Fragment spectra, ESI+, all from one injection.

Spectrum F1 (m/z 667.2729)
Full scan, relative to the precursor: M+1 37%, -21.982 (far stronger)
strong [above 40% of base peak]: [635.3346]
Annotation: Tentative composition C34H44NaO12+. Some main peaks are unassigned, so the spectrum may be mixed. RT 3611 s. Energy setting: 35.

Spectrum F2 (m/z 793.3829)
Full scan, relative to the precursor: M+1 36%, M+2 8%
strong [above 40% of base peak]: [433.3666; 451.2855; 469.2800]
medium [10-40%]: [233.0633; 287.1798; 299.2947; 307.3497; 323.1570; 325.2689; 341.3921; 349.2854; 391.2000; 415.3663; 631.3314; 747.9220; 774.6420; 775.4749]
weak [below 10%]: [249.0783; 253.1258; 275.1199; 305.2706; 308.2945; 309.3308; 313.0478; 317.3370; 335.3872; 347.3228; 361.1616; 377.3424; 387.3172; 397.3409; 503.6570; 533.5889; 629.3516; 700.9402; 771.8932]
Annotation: Mass differences fit C6H10O5 to 631.3314, C12H20O10 to 469.2800. No formula scored well. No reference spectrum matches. RT 3682 s. Energy setting: 35.

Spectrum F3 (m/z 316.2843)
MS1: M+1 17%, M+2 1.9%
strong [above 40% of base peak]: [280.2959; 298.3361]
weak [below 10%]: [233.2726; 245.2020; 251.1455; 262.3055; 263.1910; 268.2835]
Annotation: Tentative composition C18H38NO3+. This scan alone may not settle the call. Some main peaks are unassigned, so the spectrum may be mixed. RT 3872 s. Energy setting: 35.

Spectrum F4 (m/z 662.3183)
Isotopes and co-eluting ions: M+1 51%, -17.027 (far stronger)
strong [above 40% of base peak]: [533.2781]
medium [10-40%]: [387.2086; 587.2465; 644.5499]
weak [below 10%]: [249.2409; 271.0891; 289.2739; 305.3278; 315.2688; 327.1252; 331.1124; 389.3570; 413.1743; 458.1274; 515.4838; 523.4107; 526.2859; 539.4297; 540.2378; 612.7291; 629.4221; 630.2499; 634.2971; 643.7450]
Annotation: Mass differences fit C5H7NO3 to 533.2781. Tentative formulas, best first: C34H48NO12+ 0.17. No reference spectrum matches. RT 3616 s. Energy setting: 35.

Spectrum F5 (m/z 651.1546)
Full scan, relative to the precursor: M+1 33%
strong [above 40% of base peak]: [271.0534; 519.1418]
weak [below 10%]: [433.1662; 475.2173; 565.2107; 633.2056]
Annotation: The ion is C29H31O17+. This scan alone may not settle the call. (p = 0.98). RT 3742 s. Energy setting: 35.

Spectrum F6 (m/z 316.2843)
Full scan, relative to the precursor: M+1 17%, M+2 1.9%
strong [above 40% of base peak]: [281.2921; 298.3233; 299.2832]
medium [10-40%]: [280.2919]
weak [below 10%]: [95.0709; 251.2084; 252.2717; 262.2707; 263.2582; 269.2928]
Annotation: Tentative composition C18H38NO3+. Some main peaks are unassigned, so the spectrum may be mixed. RT 3872 s. Energy setting: 35.

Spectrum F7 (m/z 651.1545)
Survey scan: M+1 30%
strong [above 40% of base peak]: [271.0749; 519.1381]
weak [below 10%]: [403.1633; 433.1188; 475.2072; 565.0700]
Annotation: Tentative formulas, best first: C21H37N2O17P2+ 0.13. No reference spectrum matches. RT 3586 s. Energy setting: 35.

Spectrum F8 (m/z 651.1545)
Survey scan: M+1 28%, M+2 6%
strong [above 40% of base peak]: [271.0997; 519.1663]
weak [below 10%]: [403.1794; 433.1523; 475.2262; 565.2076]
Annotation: Tentative formulas, best first: C21H37N2O17P2+ 0.13. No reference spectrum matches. RT 3648 s. Energy setting: 35.

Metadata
Listed for the study as a whole: Petroselinum crispum, blank sample
Mass spectrometer: LTQ-FT (Thermo Fisher Scientific)
Run details: cultivar: Paramount; tissue: shoot; organism: Petroselinum crispum; treatment: cultivation shelf grown
Project: LC-MS analysis of parsley
